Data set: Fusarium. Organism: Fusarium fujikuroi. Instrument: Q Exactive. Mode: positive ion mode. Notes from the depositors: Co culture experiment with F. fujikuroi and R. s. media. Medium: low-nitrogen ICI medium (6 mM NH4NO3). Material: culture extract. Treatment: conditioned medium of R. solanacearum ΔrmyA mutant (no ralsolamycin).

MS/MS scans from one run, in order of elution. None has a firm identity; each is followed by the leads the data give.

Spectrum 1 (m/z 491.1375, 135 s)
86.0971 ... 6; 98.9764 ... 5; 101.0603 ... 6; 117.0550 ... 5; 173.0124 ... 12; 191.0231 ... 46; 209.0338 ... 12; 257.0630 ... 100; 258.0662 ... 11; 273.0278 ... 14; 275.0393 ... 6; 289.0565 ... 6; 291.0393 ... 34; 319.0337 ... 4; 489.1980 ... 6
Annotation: Fragments with one fitting formula: 117.0550 C5H9O3+, 101.0603 C5H9O2+, 86.0971 C5H12N+. No formula scored well. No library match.

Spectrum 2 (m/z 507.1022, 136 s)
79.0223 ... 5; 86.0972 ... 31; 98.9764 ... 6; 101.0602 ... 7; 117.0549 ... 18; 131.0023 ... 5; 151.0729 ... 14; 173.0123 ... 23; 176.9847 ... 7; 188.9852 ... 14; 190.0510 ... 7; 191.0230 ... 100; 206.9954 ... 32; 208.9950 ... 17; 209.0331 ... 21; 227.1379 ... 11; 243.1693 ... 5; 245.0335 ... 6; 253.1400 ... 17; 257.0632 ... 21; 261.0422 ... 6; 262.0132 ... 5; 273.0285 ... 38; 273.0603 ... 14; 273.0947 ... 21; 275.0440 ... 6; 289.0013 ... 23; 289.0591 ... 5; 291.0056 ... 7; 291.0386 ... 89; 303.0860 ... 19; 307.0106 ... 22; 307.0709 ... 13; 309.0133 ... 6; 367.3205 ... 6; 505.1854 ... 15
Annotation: Probably not a sample metabolite as such: iron adduct ion, FeC16H27N4O11+. (p = 0.73)

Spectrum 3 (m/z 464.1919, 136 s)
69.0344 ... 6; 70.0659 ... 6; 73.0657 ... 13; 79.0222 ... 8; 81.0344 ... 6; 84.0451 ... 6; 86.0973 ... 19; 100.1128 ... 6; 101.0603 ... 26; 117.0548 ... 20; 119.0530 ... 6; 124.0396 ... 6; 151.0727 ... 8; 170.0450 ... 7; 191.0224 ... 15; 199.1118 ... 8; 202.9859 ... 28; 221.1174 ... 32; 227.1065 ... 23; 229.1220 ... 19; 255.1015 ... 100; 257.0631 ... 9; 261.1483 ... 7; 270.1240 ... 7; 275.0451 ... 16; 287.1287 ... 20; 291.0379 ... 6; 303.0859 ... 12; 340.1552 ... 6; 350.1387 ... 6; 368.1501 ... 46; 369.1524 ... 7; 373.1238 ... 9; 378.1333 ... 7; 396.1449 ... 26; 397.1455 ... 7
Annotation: Fragments with one fitting formula: 124.0396 C6H6NO2+, 117.0548 C5H9O3+, 101.0603 C5H9O2+, 100.1128 C6H14N+, 86.0973 C5H12N+, 84.0451 C4H6NO+, 81.0344 C5H5O+, 73.0657 C4H9O+, 70.0659 C4H8N+, 69.0344 C4H5O+. No formula scored well. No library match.

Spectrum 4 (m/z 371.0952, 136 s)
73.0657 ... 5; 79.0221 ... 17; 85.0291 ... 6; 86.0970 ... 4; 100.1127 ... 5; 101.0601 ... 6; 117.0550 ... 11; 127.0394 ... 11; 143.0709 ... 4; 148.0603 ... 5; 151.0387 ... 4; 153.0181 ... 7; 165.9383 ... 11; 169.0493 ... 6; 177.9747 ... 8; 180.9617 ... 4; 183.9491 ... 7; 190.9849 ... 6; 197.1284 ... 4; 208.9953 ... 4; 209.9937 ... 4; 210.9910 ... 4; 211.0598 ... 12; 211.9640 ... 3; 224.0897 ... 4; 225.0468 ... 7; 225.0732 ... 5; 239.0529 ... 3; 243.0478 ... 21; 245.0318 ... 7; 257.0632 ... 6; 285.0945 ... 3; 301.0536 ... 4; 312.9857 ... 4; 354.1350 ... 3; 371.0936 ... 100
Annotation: Losses from the precursor: C5H8O4 to 239.0529. Fragments with one fitting formula: 143.0709 C7H11O3+, 127.0394 C6H7O3+, 117.0550 C5H9O3+, 101.0601 C5H9O2+, 100.1127 C6H14N+, 86.0970 C5H12N+, 85.0291 C4H5O2+, 73.0657 C4H9O+. No formula scored well. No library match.

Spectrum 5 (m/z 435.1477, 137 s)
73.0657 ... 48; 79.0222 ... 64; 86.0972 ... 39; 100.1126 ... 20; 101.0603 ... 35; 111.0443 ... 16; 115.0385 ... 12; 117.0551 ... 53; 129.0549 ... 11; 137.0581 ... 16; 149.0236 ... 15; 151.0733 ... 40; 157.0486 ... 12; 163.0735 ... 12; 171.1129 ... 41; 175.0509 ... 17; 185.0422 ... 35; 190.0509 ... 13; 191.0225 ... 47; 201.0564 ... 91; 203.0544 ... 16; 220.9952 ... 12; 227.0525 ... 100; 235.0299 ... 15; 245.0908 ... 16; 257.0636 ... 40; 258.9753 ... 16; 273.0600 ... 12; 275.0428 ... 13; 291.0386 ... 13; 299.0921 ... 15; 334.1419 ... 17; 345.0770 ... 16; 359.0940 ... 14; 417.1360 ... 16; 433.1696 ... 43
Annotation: Fragments with one fitting formula: 117.0551 C5H9O3+, 111.0443 C6H7O2+, 101.0603 C5H9O2+, 100.1126 C6H14N+, 86.0972 C5H12N+, 73.0657 C4H9O+. No formula scored well. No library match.

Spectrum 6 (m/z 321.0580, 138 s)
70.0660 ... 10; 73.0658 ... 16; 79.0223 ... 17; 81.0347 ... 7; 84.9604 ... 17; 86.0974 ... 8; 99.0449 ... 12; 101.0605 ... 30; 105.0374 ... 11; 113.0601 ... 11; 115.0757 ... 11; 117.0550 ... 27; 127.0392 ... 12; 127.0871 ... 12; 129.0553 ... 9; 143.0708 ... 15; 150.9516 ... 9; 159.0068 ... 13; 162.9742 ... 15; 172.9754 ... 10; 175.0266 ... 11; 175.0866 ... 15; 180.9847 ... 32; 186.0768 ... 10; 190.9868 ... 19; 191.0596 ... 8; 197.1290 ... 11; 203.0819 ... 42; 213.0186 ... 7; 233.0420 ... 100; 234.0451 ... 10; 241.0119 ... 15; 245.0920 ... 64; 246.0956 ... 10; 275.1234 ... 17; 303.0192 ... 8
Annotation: Losses from the precursor: C6H10O5 to 159.0068. Fragments with one fitting formula: 143.0708 C7H11O3+, 129.0553 C6H9O3+, 127.0871 C6H11N2O+, 117.0550 C5H9O3+, 115.0757 C6H11O2+, 113.0601 C6H9O2+, 101.0605 C5H9O2+, 99.0449 C5H7O2+, 86.0974 C5H12N+, 73.0658 C4H9O+, 70.0660 C4H8N+. No formula scored well. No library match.

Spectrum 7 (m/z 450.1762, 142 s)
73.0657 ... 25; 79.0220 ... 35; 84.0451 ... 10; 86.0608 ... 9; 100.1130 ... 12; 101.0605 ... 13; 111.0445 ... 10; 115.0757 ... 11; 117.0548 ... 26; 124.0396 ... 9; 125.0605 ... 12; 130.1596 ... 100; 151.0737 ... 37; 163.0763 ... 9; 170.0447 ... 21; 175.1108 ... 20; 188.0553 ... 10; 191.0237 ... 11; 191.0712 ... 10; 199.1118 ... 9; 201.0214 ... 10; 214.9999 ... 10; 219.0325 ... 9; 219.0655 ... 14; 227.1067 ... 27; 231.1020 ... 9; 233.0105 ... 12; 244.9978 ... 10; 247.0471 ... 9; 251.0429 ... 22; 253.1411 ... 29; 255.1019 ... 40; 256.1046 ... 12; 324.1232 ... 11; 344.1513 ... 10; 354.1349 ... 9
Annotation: Fragments with one fitting formula: 130.1596 C8H20N+, 125.0605 C7H9O2+, 117.0548 C5H9O3+, 115.0757 C6H11O2+, 111.0445 C6H7O2+, 101.0605 C5H9O2+, 100.1130 C6H14N+, 86.0608 C4H8NO+, 84.0451 C4H6NO+, 73.0657 C4H9O+. No formula scored well. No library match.

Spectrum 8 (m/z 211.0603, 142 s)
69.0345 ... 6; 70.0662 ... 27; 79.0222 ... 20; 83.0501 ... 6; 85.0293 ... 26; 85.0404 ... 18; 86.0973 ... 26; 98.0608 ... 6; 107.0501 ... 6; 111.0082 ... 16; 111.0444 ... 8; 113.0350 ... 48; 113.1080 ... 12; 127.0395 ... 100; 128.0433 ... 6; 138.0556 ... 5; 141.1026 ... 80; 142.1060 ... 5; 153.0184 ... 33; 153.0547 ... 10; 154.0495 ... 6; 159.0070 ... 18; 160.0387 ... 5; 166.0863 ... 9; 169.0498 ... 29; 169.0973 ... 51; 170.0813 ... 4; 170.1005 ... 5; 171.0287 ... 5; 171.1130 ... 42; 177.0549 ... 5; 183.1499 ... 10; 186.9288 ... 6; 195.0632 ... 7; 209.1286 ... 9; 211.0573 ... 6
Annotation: Losses from the precursor: C2H2O to 169.0498. Fragments with one fitting formula: 127.0395 C6H7O3+, 111.0444 C6H7O2+, 111.0082 C5H3O3+, 107.0501 C7H7O+, 85.0404 C3H5N2O+, 85.0293 C4H5O2+, 83.0501 C5H7O+. No formula scored well. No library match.

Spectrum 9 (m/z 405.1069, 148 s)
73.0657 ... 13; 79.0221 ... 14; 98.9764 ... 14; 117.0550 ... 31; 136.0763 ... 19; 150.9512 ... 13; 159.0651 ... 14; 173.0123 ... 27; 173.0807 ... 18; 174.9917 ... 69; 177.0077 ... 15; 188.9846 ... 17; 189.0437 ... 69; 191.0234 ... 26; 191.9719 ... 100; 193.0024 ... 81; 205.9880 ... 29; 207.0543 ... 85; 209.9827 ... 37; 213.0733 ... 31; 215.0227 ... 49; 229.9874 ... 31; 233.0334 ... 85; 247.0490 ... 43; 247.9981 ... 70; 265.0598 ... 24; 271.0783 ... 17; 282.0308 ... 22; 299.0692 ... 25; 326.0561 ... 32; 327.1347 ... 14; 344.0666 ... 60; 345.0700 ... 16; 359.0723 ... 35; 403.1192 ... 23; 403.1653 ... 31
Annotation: Fragments with one fitting formula: 136.0763 C8H10NO+, 117.0550 C5H9O3+, 73.0657 C4H9O+. No formula scored well. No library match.

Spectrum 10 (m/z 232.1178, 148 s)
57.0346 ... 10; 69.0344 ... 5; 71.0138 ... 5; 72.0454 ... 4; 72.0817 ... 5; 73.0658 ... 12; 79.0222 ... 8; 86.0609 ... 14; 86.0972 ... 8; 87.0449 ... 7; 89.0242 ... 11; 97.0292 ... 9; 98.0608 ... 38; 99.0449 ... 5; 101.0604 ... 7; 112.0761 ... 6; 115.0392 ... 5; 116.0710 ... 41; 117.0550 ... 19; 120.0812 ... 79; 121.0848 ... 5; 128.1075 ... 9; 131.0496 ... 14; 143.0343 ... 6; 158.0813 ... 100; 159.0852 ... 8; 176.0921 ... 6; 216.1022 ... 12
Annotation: C10H18NO5+; most likely C10H17NO5 as [M+H]+. No structure assigned. (p = 0.72).
Peak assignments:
- 57.0346 C3H5O+
- 69.0344 C4H5O+
- 71.0138 C3H3O2+
- 72.0454 C3H6NO+
- 72.0817 C4H10N+
- 73.0658 C4H9O+
- 86.0609 C4H8NO+
- 86.0972 C5H12N+
- 87.0449 C4H7O2+
- 89.0242 C3H5O3+
- 97.0292 C5H5O2+
- 98.0608 C5H8NO+
- 99.0449 C5H7O2+
- 101.0604 C5H9O2+
- 112.0761 C6H10NO+
- 115.0392 C5H7O3+
- 116.0710 C5H10NO2+
- 117.0550 C5H9O3+
- 120.0812 C8H10N+
- 128.1075 C7H14NO+
- 131.0496 C9H7O+
- 143.0343 C6H7O4+
- 158.0813 C7H12NO3+
- 176.0921 C7H14NO4+

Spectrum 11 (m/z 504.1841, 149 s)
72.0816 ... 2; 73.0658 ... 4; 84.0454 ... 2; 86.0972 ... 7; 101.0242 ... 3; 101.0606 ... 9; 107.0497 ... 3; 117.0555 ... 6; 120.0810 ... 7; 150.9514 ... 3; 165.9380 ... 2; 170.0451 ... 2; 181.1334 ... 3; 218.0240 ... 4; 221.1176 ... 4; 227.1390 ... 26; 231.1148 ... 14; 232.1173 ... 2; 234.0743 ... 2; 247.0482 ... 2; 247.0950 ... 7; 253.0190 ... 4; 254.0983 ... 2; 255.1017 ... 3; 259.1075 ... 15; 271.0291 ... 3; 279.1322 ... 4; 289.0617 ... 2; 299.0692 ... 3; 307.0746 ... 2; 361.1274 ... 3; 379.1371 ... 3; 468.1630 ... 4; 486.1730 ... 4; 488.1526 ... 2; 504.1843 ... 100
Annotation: Fragments with one fitting formula: 120.0810 C8H10N+, 117.0555 C5H9O3+, 107.0497 C7H7O+, 101.0606 C5H9O2+, 101.0242 C4H5O3+, 86.0972 C5H12N+, 84.0454 C4H6NO+, 73.0658 C4H9O+, 72.0816 C4H10N+. No formula scored well. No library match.

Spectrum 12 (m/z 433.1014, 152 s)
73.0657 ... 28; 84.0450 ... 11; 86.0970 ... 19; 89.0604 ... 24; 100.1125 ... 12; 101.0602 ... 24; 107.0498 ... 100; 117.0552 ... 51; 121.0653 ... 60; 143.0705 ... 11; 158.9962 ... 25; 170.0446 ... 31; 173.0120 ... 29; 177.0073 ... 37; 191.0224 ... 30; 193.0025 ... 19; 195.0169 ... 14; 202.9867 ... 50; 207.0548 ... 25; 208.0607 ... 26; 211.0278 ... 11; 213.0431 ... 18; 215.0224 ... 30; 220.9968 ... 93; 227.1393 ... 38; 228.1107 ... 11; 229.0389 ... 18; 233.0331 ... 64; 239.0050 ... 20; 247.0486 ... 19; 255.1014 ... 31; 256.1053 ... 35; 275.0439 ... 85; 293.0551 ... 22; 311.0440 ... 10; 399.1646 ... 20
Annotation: Fragments with one fitting formula: 121.0653 C8H9O+, 117.0552 C5H9O3+, 107.0498 C7H7O+, 101.0602 C5H9O2+, 100.1125 C6H14N+, 89.0604 C4H9O2+, 86.0970 C5H12N+, 84.0450 C4H6NO+, 73.0657 C4H9O+. No formula scored well. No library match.

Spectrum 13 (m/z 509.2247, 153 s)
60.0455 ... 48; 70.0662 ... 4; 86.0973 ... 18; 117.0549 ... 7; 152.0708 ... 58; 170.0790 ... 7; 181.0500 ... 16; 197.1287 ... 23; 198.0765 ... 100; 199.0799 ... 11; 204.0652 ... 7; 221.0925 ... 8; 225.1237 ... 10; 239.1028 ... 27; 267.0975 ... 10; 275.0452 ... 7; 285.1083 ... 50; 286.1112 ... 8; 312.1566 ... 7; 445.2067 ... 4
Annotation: Fragments with one fitting formula: 117.0549 C5H9O3+, 86.0973 C5H12N+. No formula scored well. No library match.

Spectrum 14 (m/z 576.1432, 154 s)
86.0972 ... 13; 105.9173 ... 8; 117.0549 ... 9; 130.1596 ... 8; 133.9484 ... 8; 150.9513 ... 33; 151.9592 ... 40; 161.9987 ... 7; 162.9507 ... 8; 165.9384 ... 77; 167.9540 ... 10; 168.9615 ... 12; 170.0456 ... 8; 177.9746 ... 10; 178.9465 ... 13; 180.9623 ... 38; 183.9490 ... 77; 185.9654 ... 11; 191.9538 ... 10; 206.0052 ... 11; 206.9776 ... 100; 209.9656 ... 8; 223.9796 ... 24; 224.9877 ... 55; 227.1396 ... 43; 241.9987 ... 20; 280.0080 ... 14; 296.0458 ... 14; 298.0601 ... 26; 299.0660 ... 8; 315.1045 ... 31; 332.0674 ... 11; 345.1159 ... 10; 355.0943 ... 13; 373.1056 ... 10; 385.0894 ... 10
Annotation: Fragments with one fitting formula: 130.1596 C8H20N+, 117.0549 C5H9O3+, 86.0972 C5H12N+. No formula scored well. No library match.

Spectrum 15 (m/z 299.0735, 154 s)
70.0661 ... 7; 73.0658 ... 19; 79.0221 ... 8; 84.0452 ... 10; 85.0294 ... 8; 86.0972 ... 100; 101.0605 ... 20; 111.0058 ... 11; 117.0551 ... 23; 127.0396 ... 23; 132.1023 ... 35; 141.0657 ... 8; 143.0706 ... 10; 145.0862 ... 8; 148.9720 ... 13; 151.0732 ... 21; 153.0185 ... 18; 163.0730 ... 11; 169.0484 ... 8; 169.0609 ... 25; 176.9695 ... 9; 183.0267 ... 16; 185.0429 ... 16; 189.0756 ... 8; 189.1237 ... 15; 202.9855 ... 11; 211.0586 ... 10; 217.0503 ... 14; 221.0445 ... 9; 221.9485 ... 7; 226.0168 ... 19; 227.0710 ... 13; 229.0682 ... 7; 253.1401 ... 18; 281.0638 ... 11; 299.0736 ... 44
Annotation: Losses from the precursor: H2O to 281.0638. Fragments with one fitting formula: 169.0609 C7H9N2O3+, 141.0657 C6H9N2O2+, 127.0396 C6H7O3+, 117.0551 C5H9O3+, 101.0605 C5H9O2+, 86.0972 C5H12N+, 85.0294 C4H5O2+, 84.0452 C4H6NO+, 73.0658 C4H9O+, 70.0661 C4H8N+. No formula scored well. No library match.

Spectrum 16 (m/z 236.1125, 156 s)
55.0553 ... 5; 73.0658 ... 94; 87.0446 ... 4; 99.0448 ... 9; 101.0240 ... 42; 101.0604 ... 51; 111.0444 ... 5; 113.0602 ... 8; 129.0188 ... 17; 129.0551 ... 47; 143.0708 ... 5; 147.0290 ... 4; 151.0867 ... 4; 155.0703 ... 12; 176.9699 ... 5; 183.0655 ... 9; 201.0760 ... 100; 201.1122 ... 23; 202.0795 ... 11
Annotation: C9H18NO6+; most likely C9H14O6 as [M+NH4]+. No structure assigned. (p = 0.86).
Peak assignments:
- 55.0553 C4H7+
- 73.0658 C4H9O+
- 87.0446 C4H7O2+
- 99.0448 C5H7O2+
- 101.0240 C4H5O3+
- 101.0604 C5H9O2+
- 111.0444 C6H7O2+
- 113.0602 C6H9O2+
- 129.0188 C5H5O4+
- 129.0551 C6H9O3+
- 143.0708 C7H11O3+
- 147.0290 C5H7O5+
- 155.0703 C8H11O3+
- 183.0655 C9H11O4+
- 201.0760 C9H13O5+
